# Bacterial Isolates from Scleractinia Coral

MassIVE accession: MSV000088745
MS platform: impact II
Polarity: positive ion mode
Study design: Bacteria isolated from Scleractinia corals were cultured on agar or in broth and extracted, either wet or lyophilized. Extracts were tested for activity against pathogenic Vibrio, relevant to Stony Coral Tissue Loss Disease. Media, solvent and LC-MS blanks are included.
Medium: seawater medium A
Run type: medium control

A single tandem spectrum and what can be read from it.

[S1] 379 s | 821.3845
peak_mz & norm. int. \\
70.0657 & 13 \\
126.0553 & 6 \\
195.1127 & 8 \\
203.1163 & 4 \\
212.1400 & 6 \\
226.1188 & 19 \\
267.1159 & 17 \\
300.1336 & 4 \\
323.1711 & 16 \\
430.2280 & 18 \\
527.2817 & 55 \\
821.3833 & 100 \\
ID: Small ions: 126.0553 C6H8NO2+, 70.0657 C4H8N+. No confident formula. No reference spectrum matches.
